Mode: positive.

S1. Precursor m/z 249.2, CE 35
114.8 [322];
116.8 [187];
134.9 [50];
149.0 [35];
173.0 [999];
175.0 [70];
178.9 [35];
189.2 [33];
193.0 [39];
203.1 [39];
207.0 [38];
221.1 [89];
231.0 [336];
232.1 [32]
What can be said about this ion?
Ion formula probably C13H29O4+. The call may need more than this one scan. RT 3949 s.

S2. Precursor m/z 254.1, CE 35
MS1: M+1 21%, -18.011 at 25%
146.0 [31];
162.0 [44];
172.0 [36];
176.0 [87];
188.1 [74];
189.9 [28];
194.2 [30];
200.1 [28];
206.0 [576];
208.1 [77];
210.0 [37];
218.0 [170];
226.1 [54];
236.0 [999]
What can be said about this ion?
Ion formula probably C12H16NO5+. The call may need more than this one scan. RT 3954 s.

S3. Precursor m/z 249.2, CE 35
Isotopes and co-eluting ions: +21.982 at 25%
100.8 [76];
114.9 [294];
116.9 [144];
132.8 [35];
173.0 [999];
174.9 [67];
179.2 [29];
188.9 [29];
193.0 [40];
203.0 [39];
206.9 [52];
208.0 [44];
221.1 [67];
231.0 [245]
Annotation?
Ion formula probably C13H29O4+. The call may need more than this one scan. RT 3954 s.

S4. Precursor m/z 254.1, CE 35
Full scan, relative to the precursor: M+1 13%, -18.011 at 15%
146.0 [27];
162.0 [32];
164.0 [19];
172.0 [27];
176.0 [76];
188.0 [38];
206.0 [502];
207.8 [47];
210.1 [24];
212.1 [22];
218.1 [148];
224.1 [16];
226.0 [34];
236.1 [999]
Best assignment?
Ion formula probably C12H16NO5+. The call may need more than this one scan. Estimated probability 0.75. RT 3958 s.

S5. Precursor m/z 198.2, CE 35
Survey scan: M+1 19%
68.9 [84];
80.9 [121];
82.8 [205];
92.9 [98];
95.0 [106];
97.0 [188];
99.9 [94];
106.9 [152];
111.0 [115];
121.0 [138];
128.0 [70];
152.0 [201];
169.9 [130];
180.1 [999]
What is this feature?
Ion formula probably C12H24NO+. The call may need more than this one scan. RT 3964 s.

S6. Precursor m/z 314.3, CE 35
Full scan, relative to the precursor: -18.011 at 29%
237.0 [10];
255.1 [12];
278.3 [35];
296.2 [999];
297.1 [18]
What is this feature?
Ion formula probably C18H36NO3+. The call may need more than this one scan. RT 3967 s.

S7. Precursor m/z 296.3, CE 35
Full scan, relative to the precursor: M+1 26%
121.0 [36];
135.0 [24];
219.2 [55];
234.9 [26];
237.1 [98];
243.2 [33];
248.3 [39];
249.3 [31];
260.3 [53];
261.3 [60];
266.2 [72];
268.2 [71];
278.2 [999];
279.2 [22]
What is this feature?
Ion formula probably C18H34NO2+. The call may need more than this one scan. RT 3972 s.

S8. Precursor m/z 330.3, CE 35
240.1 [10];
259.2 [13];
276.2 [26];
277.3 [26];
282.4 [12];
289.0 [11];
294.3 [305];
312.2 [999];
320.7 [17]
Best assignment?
Ion formula probably C19H40NO3+. The call may need more than this one scan. RT 3973 s.

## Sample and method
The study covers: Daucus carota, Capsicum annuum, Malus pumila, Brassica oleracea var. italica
Acquired on: LTQ-FT (Thermo Fisher Scientific)
Run details: isolate: KDRI2022_SE62_KP012; tissue: peeled bulb; organism: Allium cepa
Dataset: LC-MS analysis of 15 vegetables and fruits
